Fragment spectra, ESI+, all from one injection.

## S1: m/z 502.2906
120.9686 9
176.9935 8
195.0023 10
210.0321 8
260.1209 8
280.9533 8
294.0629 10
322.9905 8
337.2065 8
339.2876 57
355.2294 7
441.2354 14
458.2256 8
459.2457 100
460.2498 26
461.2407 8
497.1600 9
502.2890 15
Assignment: Ion formula C23H46NNaO7P+; adduct and structure open. It comes off at 6.8 min.

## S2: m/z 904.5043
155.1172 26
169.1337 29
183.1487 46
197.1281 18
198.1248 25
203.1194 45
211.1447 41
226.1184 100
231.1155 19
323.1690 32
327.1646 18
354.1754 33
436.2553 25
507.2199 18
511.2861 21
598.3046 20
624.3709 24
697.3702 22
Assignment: By mass alone: 169.1337 C9H17N2O+. No confident formula. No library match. It comes off at 5.2 min.

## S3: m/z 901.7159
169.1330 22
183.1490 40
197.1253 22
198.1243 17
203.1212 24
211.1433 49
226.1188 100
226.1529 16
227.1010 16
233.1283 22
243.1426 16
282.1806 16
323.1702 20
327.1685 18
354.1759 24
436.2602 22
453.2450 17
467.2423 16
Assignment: No confident formula. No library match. It comes off at 5.3 min.

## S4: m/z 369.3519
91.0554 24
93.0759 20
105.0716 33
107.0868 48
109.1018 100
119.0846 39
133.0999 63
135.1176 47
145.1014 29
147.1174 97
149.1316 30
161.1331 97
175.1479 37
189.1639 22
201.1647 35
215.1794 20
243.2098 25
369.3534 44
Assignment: [M+H-2H2O]+ of C27H48O2; a weak lead is 5beta-cholestane-3alpha,7alpha-diol, CC(C)CCCC(C)C1CCC2C3C(O)CC4CC(O)CCC4(C)C3CCC12C or something close to it. Class: Steroids and steroid derivatives. Estimated probability 0.51. It comes off at 10.4 min.
Annotated peaks: 369.3534 C27H45+ precursor | 243.2098 C18H27+ (loss of C9H18) | 215.1794 C16H23+ (loss of C11H22) | 201.1647 C15H21+ (loss of C12H24) | 189.1639 C14H21+ (loss of C13H24) | 175.1479 C13H19+ (loss of C14H26) | 161.1331 C12H17+ | 149.1316 C11H17+ | 147.1174 C11H15+ | 145.1014 C11H13+ | 135.1176 C10H15+ | 119.0846 C9H11+ | 109.1018 C8H13+
Chance of each structure for C27H48O2 [M+H-2H2O]+: 13% 5-beta-cholestan-3-beta,6-beta-diol, CC(C)CCCC(C)C1CCC2C3CC(O)C4CC(O)CCC4(C)C3CCC12C | 6% CC(C)CCCC(C)C1CCC2C3CCC4CC(O)CC(O)C4(C)C3CCC12C | 5% 5beta-cholestane-3alpha,7alpha-diol, CC(C)CCCC(C)C1CCC2C3C(O)CC4CC(O)CCC4(C)C3CCC12C | 5% 5alpha-Hydroxycholesterol, CC(C)CCCC(C)C1CCC2C3CCC4(O)CC(O)CCC4(C)C3CCC12C | 71% none of these

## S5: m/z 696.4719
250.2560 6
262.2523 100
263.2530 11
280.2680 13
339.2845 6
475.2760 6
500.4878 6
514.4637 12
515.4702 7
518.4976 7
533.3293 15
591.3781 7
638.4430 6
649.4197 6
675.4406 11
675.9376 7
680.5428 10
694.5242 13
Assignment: Tentative composition C37H72KNO6P+. Another ion of the same compound would help confirm this. Estimated probability 0.73. It comes off at 9.5 min.
Annotated peaks: 514.4637 C34H60NO2+ (loss of C3H12KO4P) | 262.2523 C18H32N+

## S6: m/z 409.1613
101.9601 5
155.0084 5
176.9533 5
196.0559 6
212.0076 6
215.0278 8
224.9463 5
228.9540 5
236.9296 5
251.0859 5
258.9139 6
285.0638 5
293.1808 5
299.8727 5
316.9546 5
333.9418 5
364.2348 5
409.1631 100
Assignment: Tentative composition C22H26NaO6+. It comes off at 5.3 min.

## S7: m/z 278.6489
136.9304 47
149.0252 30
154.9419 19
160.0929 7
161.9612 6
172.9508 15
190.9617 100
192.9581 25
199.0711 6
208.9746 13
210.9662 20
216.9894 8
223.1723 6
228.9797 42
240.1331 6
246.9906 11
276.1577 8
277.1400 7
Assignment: Reads as inorganic or metal-containing ion. Estimated probability 0.80. It comes off at 7.1 min.

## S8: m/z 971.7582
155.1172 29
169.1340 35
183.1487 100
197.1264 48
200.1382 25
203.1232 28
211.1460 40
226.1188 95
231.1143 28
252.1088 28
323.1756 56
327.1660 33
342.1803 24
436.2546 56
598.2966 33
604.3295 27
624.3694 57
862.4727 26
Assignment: By mass alone: 169.1340 C9H17N2O+. No confident formula. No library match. It comes off at 5.3 min.

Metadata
Species: Homo sapiens
Instrument: maXis
Study design: Untargeted LC-MS/MS metabolomics of human breast milk samples from healthy donors, extracted with methanol-water and run in plates alongside solvent blanks. The deposit is a sample collection without an intervention or group comparison.
Clinical group: healthy
Extract: methanol-water (4:1)
Material: breast milk
Method: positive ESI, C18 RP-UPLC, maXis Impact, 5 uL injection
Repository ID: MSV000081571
